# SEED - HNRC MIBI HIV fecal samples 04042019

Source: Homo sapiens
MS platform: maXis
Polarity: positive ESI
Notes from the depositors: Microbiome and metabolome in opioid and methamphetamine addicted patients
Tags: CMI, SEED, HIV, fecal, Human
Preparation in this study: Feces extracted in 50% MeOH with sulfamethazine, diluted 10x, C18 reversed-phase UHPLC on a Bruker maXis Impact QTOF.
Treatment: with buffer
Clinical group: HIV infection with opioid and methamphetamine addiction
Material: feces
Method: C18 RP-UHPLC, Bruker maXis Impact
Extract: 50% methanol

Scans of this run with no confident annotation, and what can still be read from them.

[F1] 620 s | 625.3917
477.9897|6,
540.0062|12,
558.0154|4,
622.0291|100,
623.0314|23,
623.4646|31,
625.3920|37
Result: Tentative composition C32H58NaO10+. This ion alone may not settle the call. Some main peaks are unassigned, so the spectrum may be mixed.

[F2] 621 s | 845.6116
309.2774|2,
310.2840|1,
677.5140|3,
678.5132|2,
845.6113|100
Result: Tentative composition C48H86NaO10+. This ion alone may not settle the call.

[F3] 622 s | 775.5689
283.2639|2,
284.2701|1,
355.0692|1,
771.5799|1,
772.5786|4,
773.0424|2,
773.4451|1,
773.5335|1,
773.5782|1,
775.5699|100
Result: Tentative composition C44H80NaO9+. This ion alone may not settle the call.

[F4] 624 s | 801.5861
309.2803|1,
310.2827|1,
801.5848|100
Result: Tentative composition C46H82NaO9+. This ion alone may not settle the call.

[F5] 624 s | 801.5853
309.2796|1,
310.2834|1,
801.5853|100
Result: Likely formula C46H82O9 ([M+Na]+, ion C46H82NaO9+). This ion alone may not settle the call. Estimated probability 0.73.
Assigned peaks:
309.2796 C20H37O2+
801.5853 C46H82NaO9+ (precursor)

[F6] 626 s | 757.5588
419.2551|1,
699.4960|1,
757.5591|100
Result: Tentative composition C44H78NaO8+. This ion alone may not settle the call.

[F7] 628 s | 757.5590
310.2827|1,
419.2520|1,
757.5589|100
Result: Tentative composition C44H78NaO8+. This ion alone may not settle the call.

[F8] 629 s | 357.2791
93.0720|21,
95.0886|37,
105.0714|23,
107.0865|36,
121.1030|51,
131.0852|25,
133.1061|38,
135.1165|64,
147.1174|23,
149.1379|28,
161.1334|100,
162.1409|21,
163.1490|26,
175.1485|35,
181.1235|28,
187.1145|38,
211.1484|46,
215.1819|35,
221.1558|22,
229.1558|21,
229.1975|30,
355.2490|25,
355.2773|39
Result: Composition C24H37O2+; not identified further.

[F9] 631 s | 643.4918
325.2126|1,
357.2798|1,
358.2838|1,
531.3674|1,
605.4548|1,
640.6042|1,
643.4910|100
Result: Tentative composition C38H68NaO6+. This scan alone may not settle the call.

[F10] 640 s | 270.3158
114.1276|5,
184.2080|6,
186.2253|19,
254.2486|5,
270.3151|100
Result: Composition C18H40N+; not identified further.

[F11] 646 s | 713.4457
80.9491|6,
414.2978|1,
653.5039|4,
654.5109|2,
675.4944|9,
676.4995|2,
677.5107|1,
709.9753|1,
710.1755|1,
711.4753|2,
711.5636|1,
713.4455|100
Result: Tentative composition C37H62N4NaO8+. This scan alone may not settle the call.

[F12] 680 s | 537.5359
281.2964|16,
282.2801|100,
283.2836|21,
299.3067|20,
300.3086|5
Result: Tentatively N-[2-(hexadecanoylamino)ethyl]hexadecanamide, CCCCCCCCCCCCCCCC(=O)NCCNC(=O)CCCCCCCCCCCCCCC or a related isomer (C34H68N2O2, [M+H]+). Class: Fatty Acyls. Estimated probability 0.68.
Assigned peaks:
281.2964 C18H37N2+
282.2801 C18H36NO+
299.3067 C18H39N2O+
Candidates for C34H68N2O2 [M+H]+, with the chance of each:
0.68 N-[2-(hexadecanoylamino)ethyl]hexadecanamide, CCCCCCCCCCCCCCCC(=O)NCCNC(=O)CCCCCCCCCCCCCCC
0.32 other

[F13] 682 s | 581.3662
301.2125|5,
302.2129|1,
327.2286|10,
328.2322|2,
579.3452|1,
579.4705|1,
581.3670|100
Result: Tentative composition C30H54NaO9+. This ion alone may not settle the call.

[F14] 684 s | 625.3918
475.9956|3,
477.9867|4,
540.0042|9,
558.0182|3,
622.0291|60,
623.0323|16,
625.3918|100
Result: Composition C32H58NaO10+; not identified further. This ion alone may not settle the call.

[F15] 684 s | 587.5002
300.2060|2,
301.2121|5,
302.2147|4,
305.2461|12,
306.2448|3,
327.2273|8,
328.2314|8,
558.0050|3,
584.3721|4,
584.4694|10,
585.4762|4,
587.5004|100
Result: Tentative composition C36H68NaO4+.
